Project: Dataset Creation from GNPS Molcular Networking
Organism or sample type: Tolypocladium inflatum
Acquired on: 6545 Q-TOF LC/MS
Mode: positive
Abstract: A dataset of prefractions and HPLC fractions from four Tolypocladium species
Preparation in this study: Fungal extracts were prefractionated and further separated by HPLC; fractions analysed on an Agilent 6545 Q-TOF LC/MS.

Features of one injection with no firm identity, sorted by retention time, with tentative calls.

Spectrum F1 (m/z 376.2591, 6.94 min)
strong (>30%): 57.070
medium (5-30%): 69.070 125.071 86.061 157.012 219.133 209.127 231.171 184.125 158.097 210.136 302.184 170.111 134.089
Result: Tentatively CC(C)(C)C(=O)Nc1cc(NC(=O)C(C)(C)C)cc(NC(=O)C(C)(C)C)c1 (C21H33N3O3, [M+H]+). A better scan would help confirm this. Confidence 0.52.
Annotated peaks: 57.070 C4H9+ | 69.070 C5H9+ | 86.061 C4H8NO+ | 125.071 C6H9N2O+ | 231.171 C11H23N2O3+
Ranked candidates for C21H33N3O3 [M+H]+: CC(C)(C)C(=O)Nc1cc(NC(=O)C(C)(C)C)cc(NC(=O)C(C)(C)C)c1 (52%) | not listed (48%)

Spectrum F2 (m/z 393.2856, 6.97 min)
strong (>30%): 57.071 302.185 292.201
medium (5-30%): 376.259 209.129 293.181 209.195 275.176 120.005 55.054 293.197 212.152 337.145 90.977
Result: Tentatively CC(C)(C)C(=O)Nc1cc(NC(=O)C(C)(C)C)cc(NC(=O)C(C)(C)C)c1 (C21H33N3O3, [M+NH4]+). Confidence 0.67.
Annotated peaks: 55.054 C4H7+ | 57.071 C4H9+ | 209.129 C11H17N2O2+ | 292.201 C16H26N3O2+ | 293.197 C15H25N4O2+ | 376.259 C21H34N3O3+ (loss of NH3)
Ranked candidates for C21H33N3O3 [M+NH4]+: CC(C)(C)C(=O)Nc1cc(NC(=O)C(C)(C)C)cc(NC(=O)C(C)(C)C)c1 (67%) | CC(C)(C)C(=O)Nc1cccc(NC(=O)C(C)(C)C)c1NC(=O)C(C)(C)C (4%) | not listed (29%)

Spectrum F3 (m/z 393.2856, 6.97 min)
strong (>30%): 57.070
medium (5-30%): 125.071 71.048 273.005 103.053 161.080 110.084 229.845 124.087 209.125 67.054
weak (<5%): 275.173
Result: Tentative composition C21H37N4O3+. A better scan would help confirm this. Confidence 0.80.
Annotated peaks: 57.070 C4H9+ | 67.054 C5H7+ | 124.087 C6H10N3+ | 125.071 C6H9N2O+

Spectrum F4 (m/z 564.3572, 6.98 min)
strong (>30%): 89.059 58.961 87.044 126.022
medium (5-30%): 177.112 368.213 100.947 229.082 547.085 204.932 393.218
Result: Tentatively dodecaethylene glycol, OCCOCCOCCOCCOCCOCCOCCOCCOCCOCCOCCOCCO (C24H50O13, [M+NH4]+).

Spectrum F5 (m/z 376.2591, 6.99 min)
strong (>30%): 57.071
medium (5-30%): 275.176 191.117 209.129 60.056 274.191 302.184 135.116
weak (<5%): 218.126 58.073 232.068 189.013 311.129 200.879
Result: Tentatively CC(C)(C)C(=O)Nc1cc(NC(=O)C(C)(C)C)cc(NC(=O)C(C)(C)C)c1 (C21H33N3O3, [M+H]+). A better scan would help confirm this. Confidence 0.52.
Annotated peaks: 57.071 C4H9+ | 135.116 C10H15+ | 191.117 C11H15N2O+ | 209.129 C11H17N2O2+ | 274.191 C16H24N3O+
Ranked candidates for C21H33N3O3 [M+H]+: CC(C)(C)C(=O)Nc1cc(NC(=O)C(C)(C)C)cc(NC(=O)C(C)(C)C)c1 (52%) | not listed (48%)

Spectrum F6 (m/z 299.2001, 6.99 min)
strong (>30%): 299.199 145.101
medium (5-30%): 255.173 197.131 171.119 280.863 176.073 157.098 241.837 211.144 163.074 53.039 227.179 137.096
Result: Tentative composition C20H27O2+.

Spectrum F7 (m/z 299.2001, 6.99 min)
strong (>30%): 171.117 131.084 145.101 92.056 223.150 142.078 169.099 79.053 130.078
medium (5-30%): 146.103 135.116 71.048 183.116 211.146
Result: The ion is C20H27O2+.

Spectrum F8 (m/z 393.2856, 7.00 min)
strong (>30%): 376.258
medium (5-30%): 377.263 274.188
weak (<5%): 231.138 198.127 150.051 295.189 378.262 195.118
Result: Tentative composition C21H37N4O3+. Confidence 0.60.
Annotated peaks: 198.127 C14H16N+ | 231.138 C15H19O2+ | 376.258 C21H34N3O3+ (loss of NH3)
Ranked candidates for C21H33N3O3 [M+NH4]+: CC(C)(C)C(=O)Nc1cc(NC(=O)C(C)(C)C)cc(NC(=O)C(C)(C)C)c1 (46%) | not listed (54%)

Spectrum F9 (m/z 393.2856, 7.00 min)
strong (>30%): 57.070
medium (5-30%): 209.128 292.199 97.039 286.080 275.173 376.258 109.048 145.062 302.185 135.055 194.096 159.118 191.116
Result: Tentative composition C21H37N4O3+. A better scan would help confirm this. Confidence 0.80.
Annotated peaks: 57.070 C4H9+ | 97.039 C4H5N2O+ | 135.055 C7H7N2O+ | 194.096 C14H12N+ | 209.128 C11H17N2O2+

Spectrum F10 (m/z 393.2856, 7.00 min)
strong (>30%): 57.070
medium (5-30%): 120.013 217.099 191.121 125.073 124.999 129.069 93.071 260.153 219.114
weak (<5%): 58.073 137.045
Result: Tentative composition C21H37N4O3+. A better scan would help confirm this. Confidence 0.80.
Annotated peaks: 57.070 C4H9+ | 93.071 C7H9+ | 129.069 C10H9+

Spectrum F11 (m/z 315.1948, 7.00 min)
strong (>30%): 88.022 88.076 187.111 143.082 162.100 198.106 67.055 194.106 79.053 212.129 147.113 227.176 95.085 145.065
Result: Tentative composition C20H27O3+. Some main peaks are unassigned, so the spectrum may be mixed.

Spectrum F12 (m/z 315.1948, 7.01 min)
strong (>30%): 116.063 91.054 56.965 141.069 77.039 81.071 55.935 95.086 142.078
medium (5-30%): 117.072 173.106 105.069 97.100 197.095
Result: Tentative composition C20H27O3+.

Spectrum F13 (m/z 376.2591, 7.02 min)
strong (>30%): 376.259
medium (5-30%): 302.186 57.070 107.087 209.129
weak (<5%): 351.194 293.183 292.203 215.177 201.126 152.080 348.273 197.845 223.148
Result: Tentatively CC(C)(C)C(=O)Nc1cc(NC(=O)C(C)(C)C)cc(NC(=O)C(C)(C)C)c1 (C21H33N3O3, [M+H]+). Confidence 0.58.
Annotated peaks: 57.070 C4H9+ | 201.126 C14H17O+ | 209.129 C11H17N2O2+ | 292.203 C18H28O3+• | 302.186 C17H24N3O2+ (loss of C4H10O) | 376.259 precursor
Ranked candidates for C21H33N3O3 [M+H]+: CC(C)(C)C(=O)Nc1cc(NC(=O)C(C)(C)C)cc(NC(=O)C(C)(C)C)c1 (58%) | not listed (42%)

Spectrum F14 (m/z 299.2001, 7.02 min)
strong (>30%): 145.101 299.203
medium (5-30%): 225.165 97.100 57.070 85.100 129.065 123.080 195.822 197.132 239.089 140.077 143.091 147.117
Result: Candidate ion formulas, none certain: C20H27O2+ 0.08. Low-mass fragments fit 145.101 C11H13+, 123.080 C8H11O+.

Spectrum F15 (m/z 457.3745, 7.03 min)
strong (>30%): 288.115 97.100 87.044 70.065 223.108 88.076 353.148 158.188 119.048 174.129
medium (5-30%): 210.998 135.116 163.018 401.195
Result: Low-mass fragments fit 87.044 C4H7O2+, 70.065 C4H8N+. Often a marker: 70.065 (proline immonium); isomers are possible.

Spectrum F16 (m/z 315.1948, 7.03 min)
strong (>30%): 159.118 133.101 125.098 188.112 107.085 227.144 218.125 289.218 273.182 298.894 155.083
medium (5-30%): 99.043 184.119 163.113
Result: Tentative composition C20H27O3+. Some main peaks are unassigned, so the spectrum may be mixed.

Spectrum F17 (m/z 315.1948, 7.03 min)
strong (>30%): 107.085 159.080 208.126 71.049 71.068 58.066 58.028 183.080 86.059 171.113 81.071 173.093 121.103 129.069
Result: Tentative composition C20H27O3+.

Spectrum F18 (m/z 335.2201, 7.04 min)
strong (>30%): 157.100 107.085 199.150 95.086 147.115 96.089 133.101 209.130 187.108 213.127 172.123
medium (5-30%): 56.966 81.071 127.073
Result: Tentative composition C20H31O4+. A better scan would help confirm this.

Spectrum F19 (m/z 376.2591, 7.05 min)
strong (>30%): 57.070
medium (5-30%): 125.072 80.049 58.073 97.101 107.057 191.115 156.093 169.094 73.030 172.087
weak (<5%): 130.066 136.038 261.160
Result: Likely formula C21H33N3O3 ([M+H]+, ion C21H34N3O3+). Confidence 0.76.
Annotated peaks: 57.070 C4H9+ | 80.049 C5H6N+ | 97.101 C7H13+ | 125.072 C6H9N2O+ | 130.066 C9H8N+ | 172.087 C10H10N3+ | 261.160 C15H21N2O2+
Ranked candidates for C21H33N3O3 [M+H]+: CC(C)(C)C(=O)Nc1cc(NC(=O)C(C)(C)C)cc(NC(=O)C(C)(C)C)c1 (49%) | CCC(=O)Nc1cc(NC(=O)CC(C)(C)C)cc(NC(=O)CC(C)(C)C)c1 (5%) | CC(C)(C)C(=O)Nc1ccc(NC(=O)C(C)(C)C)c(NC(=O)C(C)(C)C)c1 (3%) | CC(C)(C)C(=O)Nc1cccc(NC(=O)C(C)(C)C)c1NC(=O)C(C)(C)C (3%) | N-[3,5-bis(2-methylbutanoylamino)phenyl]-2-methylbutanamide, CCC(C)C(=O)Nc1cc(NC(=O)C(C)CC)cc(NC(=O)C(C)CC)c1 (3%) | not listed (37%)

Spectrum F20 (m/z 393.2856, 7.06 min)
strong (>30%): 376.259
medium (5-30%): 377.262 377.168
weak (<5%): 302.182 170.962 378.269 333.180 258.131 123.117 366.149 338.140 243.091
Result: Tentative composition C21H37N4O3+. A better scan would help confirm this. Confidence 0.80.
Annotated peaks: 376.259 C21H34N3O3+ (loss of NH3)

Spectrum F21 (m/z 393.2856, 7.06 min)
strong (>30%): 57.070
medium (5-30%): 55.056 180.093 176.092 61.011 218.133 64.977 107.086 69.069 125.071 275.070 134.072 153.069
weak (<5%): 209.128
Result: Tentative composition C21H37N4O3+. A better scan would help confirm this. Confidence 0.80.
Annotated peaks: 57.070 C4H9+ | 69.069 C5H9+ | 107.086 C8H11+ | 125.071 C6H9N2O+ | 134.072 C7H8N3+ | 153.069 C12H9+ | 180.093 C14H12+• | 209.128 C11H17N2O2+

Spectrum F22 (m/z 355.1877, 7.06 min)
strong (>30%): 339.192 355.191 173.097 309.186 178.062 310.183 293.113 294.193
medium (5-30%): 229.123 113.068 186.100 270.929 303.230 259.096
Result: Tentative composition C20H28NaO4+.

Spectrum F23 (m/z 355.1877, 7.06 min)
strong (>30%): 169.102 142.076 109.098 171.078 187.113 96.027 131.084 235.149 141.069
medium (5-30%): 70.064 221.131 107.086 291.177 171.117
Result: Low-mass fragments fit 171.117 C13H15+.

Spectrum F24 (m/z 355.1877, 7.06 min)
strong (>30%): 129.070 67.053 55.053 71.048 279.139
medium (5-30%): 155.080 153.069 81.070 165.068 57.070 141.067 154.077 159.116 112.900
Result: Tentative composition C20H28NaO4+. Another ion of the same compound would help confirm this. Confidence 0.73.
Annotated peaks: 57.070 C4H9+ | 71.048 C4H7O+ | 81.070 C6H9+ | 129.070 C10H9+ | 154.077 C12H10+• | 159.116 C12H15+

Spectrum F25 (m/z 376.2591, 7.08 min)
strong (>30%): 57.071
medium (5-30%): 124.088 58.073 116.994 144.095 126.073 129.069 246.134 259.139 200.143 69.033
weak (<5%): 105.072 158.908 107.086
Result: Tentatively CC(C)(C)C(=O)Nc1cc(NC(=O)C(C)(C)C)cc(NC(=O)C(C)(C)C)c1 (C21H33N3O3, [M+H]+). A better scan would help confirm this. Confidence 0.52.
Annotated peaks: 57.071 C4H9+ | 69.033 C4H5O+ | 124.088 C6H10N3+ | 129.069 C10H9+ | 200.143 C14H18N+
Ranked candidates for C21H33N3O3 [M+H]+: CC(C)(C)C(=O)Nc1cc(NC(=O)C(C)(C)C)cc(NC(=O)C(C)(C)C)c1 (52%) | not listed (48%)

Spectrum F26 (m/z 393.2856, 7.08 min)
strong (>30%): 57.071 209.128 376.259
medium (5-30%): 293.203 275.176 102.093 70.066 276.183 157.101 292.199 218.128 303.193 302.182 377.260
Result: Tentative composition C21H37N4O3+. A better scan would help confirm this.

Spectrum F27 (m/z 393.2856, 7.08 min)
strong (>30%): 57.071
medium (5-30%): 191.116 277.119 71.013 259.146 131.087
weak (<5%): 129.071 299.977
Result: Tentative composition C21H37N4O3+. A better scan would help confirm this.

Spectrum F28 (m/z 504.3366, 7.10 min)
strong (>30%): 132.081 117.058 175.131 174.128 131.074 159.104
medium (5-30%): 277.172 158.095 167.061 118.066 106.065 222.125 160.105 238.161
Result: Low-mass fragments fit 174.128 C12H16N+, 132.081 C9H10N+, 106.065 C7H8N+.

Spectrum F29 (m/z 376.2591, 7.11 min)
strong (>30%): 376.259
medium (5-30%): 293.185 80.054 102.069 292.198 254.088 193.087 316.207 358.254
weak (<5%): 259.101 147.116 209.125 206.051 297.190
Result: Tentative composition C21H34N3O3+. A better scan would help confirm this.
